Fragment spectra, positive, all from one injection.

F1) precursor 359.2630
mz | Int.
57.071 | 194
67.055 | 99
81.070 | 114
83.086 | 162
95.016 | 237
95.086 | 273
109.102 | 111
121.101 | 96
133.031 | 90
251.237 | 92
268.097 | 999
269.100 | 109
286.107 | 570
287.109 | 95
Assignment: Small ions: 121.101 C9H13+, 109.102 C8H13+, 95.086 C7H11+, 83.086 C6H11+, 81.070 C6H9+, 67.055 C5H7+, 57.071 C4H9+. Formula: undetermined. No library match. Retention 301 s.

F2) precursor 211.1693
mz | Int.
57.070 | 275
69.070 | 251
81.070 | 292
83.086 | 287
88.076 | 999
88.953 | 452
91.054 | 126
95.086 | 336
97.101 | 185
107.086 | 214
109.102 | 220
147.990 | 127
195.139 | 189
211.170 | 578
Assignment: Ion formula probably C13H23O2+. Retention 301 s.
Peaks:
- m/z 211.170 C13H23O2+ (precursor)
- m/z 195.139 C12H19O2+ (loss of CH4)
- m/z 109.102 C8H13+ (loss of C5H10O2)
- m/z 107.086 C8H11+ (loss of C5H12O2)
- m/z 97.101 C7H13+ (loss of C6H10O2)
- m/z 95.086 C7H11+ (loss of C6H12O2)
- m/z 91.054 C7H7+ (loss of C6H16O2)
- m/z 83.086 C6H11+ (loss of C7H12O2)
- m/z 81.070 C6H9+ (loss of C7H14O2)
- m/z 69.070 C5H9+ (loss of C8H14O2)
- m/z 57.070 C4H9+ (loss of C9H14O2)

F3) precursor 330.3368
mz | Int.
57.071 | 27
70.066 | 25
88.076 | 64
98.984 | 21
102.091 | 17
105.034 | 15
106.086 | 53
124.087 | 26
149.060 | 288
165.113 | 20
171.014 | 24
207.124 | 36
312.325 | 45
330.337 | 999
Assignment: Composition C20H44NO2+; not identified further. Retention 303 s.

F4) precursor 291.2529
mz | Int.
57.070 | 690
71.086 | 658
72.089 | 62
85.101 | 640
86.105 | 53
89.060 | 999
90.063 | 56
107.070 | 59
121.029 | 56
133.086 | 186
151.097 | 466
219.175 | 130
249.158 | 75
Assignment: [M+H]+ of C16H34O4; a weak lead is 2-[2-(2-decoxyethoxy)ethoxy]ethanol, CCCCCCCCCCOCCOCCOCCO or something close to it. Class: Organooxygen compounds. Retention 304 s.
Chance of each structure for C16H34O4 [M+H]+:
- 2-[2-(2-decoxyethoxy)ethoxy]ethanol, CCCCCCCCCCOCCOCCOCCO (53%)
- 2-[2-(2-decan-2-yloxyethoxy)ethoxy]ethanol, CCCCCCCCC(C)OCCOCCOCCO (4%)
- not listed (43%)
Peaks:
- m/z 151.097 C6H15O4+ (loss of C10H20)
- m/z 107.070 C4H11O3+ (loss of C12H24O)
- m/z 85.101 C6H13+
- m/z 71.086 C5H11+
- m/z 57.070 C4H9+

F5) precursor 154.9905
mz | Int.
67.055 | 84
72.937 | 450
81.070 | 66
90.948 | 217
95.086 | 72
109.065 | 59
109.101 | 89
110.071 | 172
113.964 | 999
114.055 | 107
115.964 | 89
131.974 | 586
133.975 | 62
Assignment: Likely inorganic or metal-containing ion. Retention 304 s.

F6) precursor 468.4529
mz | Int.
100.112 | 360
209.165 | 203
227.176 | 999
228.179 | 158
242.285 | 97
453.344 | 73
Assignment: Small ions: 100.112 C6H14N+. Ranked ion formulas (unconfirmed): C28H58N3O2+, score 0.33. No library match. Retention 305 s.

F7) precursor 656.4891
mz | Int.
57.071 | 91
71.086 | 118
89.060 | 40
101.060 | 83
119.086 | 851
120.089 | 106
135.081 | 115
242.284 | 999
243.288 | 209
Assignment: Ranked ion formulas (unconfirmed): C40H66NO6+, score 0.52. If C40H66NO6+: fragment formulas: 242.284 C16H36N+, 135.081 C9H11O+, 119.086 C9H11+, 101.060 C5H9O2+, 71.086 C5H11+, 57.071 C4H9+. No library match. Retention 306 s.

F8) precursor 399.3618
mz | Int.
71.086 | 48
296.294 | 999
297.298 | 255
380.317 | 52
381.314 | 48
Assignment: [M+H]+ of C23H46N2O3; probably pendecamaine, CCCCCCCCCCCCCCCC(=O)NCCC[N+](C)(C)CC(=O)[O-] or a near isomer. Retention 306 s.
Chance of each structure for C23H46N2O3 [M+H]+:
- pendecamaine, CCCCCCCCCCCCCCCC(=O)NCCC[N+](C)(C)CC(=O)[O-] (79%)
- not listed (21%)
Peaks:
- m/z 296.294 C19H38NO+ (loss of C4H9NO2)
- m/z 71.086 C5H11+

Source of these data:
MS platform: Q Exactive
Preparation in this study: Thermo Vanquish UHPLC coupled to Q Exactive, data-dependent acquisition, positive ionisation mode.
Method: Q Exactive, Vanquish, DDA, positive mode
Run type: standard
Material: standard mix
Title: cyclic peptide 94NPD2 - positive mode
MassIVE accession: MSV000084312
